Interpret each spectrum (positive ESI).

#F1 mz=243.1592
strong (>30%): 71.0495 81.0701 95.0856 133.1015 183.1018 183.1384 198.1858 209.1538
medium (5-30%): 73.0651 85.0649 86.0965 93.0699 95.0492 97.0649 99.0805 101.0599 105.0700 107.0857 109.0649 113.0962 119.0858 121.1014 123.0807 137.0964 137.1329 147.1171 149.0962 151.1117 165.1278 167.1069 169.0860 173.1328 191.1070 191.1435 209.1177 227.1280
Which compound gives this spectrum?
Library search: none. No confident formula. Losses from the precursor: C2H4O2 to 183.1384. Fragments with one fitting formula: 165.1278 C11H17O+, 151.1117 C10H15O+, 137.1329 C10H17+, 137.0964 C9H13O+, 123.0807 C8H11O+, 121.1014 C9H13+, 113.0962 C7H13O+, 109.0649 C7H9O+, 107.0857 C8H11+, 101.0599 C5H9O2+, 99.0805 C6H11O+, 97.0649 C6H9O+, 95.0856 C7H11+, 95.0492 C6H7O+, 93.0699 C7H9+, 86.0965 C5H12N+, 85.0649 C5H9O+, 81.0701 C6H9+, 73.0651 C4H9O+, 71.0495 C4H7O+. Often a marker: 86.0965 (leucine or isoleucine immonium); isomers are possible. Elutes at 183 s.

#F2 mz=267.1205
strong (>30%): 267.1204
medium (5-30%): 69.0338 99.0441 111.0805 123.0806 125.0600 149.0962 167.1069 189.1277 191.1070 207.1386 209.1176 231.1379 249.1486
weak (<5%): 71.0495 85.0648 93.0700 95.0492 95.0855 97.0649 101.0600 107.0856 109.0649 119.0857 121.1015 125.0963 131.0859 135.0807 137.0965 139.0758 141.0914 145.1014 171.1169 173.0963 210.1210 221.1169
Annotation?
Ion C12H20NaO5+, likely [M+Na]+ of C12H20O5; structure open. Elutes at 187 s.
Assigned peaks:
- 69.0338 C4H5O+
- 71.0495 C4H7O+
- 85.0648 C5H9O+
- 93.0700 C7H9+
- 95.0492 C6H7O+
- 95.0855 C7H11+
- 97.0649 C6H9O+
- 99.0441 C5H7O2+
- 101.0600 C5H9O2+
- 107.0856 C8H11+
- 109.0649 C7H9O+
- 111.0805 C7H11O+
- 119.0857 C9H11+
- 121.1015 C9H13+
- 123.0806 C8H11O+
- 125.0600 C7H9O2+
- 125.0963 C8H13O+
- 131.0859 C10H11+
- 135.0807 C9H11O+
- 137.0965 C9H13O+
- 139.0758 C8H11O2+
- 141.0914 C8H13O2+
- 145.1014 C11H13+
- 149.0962 C10H13O+
- 167.1069 C10H15O2+
- 173.0963 C12H13O+
- 191.1070 C12H15O2+
- 209.1176 C12H17O3+
- 267.1204 precursor

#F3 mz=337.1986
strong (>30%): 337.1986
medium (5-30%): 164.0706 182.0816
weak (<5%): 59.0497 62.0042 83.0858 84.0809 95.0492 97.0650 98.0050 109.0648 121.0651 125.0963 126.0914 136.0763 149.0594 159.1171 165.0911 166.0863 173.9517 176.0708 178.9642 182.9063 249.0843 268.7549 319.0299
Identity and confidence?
Tentative composition C17H30NaO5+. Another ion of the same compound would help confirm this. Elutes at 189 s.

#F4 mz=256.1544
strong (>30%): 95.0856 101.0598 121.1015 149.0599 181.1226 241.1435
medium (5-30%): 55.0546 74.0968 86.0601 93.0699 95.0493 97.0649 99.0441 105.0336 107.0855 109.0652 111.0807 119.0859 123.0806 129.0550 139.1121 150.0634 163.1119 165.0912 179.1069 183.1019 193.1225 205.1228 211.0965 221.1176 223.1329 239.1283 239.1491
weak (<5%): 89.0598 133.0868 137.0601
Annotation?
Ion C13H22NO4+, likely [M+NH4]+ of C13H18O4; structure open. Class: Benzene and substituted derivatives. Elutes at 191 s.
Candidates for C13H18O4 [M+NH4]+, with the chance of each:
- 2-(2-ethoxyethoxy)ethyl benzoate, CCOCCOCCOC(=O)c1ccccc1: 22%
- other: 78%
Assigned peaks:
- 55.0546 C4H7+
- 89.0598 C4H9O2+
- 93.0699 C7H9+
- 95.0493 C6H7O+
- 95.0856 C7H11+
- 97.0649 C6H9O+
- 99.0441 C5H7O2+
- 101.0598 C5H9O2+
- 105.0336 C7H5O+
- 107.0855 C8H11+
- 109.0652 C7H9O+
- 111.0807 C7H11O+
- 119.0859 C9H11+
- 121.1015 C9H13+
- 123.0806 C8H11O+
- 129.0550 C6H9O3+
- 133.0868 C6H13O3+
- 137.0601 C8H9O2+
- 139.1121 C9H15O+
- 163.1119 C11H15O+
- 165.0912 C10H13O2+
- 179.1069 C11H15O2+
- 181.1226 C11H17O2+
- 183.1019 C10H15O3+
- 193.1225 C12H17O2+
- 211.0965 C11H15O4+
- 221.1176 C13H17O3+
- 239.1283 C13H19O4+

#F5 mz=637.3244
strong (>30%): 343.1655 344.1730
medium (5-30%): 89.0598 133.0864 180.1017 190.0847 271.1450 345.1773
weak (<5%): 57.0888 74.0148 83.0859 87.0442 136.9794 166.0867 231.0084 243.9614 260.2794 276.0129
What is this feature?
Tentative composition C34H45N4O8+. Another ion of the same compound would help confirm this. Elutes at 192 s.
Assigned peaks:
- 87.0442 C4H7O2+
- 166.0867 C9H12NO2+
- 180.1017 C10H14NO2+
- 271.1450 C16H19N2O2+
- 343.1655 C19H23N2O4+
- 344.1730 C19H24N2O4+•

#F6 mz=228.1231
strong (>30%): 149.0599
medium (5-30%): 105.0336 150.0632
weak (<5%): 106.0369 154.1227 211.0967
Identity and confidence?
Likely 2-(2-Hydroxyethoxy)ethyl benzoate, O=C(OCCOCCO)c1ccccc1 (C11H14O4, [M+NH4]+). Class: Benzene and substituted derivatives. Elutes at 192 s.
Candidates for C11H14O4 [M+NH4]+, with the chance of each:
- 2-(2-Hydroxyethoxy)ethyl benzoate, O=C(OCCOCCO)c1ccccc1: 82%
- other: 18%
Assigned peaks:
- 105.0336 C7H5O+ benzoyl
- 149.0599 C9H9O2+

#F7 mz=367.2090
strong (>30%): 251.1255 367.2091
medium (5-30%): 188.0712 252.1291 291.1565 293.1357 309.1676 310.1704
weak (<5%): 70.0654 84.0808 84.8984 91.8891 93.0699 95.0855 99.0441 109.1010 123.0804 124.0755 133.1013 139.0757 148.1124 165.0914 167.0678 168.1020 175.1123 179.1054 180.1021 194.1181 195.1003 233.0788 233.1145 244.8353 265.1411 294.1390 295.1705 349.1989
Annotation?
Ion C18H32NaO6+, likely [M+Na]+ of C18H32O6; structure open. Elutes at 193 s.
Assigned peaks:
- 123.0804 C8H11O+
- 233.1145 C12H18NaO3+
- 251.1255 C12H20NaO4+
- 291.1565 C15H24NaO4+
- 293.1357 C14H22NaO5+
- 309.1676 C15H26NaO5+
- 367.2091 precursor

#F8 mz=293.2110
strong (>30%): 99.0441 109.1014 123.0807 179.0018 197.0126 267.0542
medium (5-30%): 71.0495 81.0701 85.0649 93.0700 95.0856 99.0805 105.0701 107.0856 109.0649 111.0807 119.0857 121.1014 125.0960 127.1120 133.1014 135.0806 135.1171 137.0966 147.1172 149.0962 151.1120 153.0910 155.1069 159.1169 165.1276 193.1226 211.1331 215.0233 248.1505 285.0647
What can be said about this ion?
Tentative composition C18H29O3+. Elutes at 194 s.
Assigned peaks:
- 71.0495 C4H7O+
- 81.0701 C6H9+
- 85.0649 C5H9O+
- 93.0700 C7H9+
- 95.0856 C7H11+
- 99.0441 C5H7O2+
- 99.0805 C6H11O+
- 105.0701 C8H9+
- 107.0856 C8H11+
- 109.0649 C7H9O+
- 109.1014 C8H13+
- 111.0807 C7H11O+
- 119.0857 C9H11+
- 121.1014 C9H13+
- 123.0807 C8H11O+
- 125.0960 C8H13O+
- 127.1120 C8H15O+
- 133.1014 C10H13+
- 135.0806 C9H11O+
- 135.1171 C10H15+
- 137.0966 C9H13O+
- 147.1172 C11H15+
- 149.0962 C10H13O+
- 151.1120 C10H15O+
- 153.0910 C9H13O2+
- 155.1069 C9H15O2+
- 159.1169 C12H15+
- 165.1276 C11H17O+
- 193.1226 C12H17O2+
- 211.1331 C12H19O3+

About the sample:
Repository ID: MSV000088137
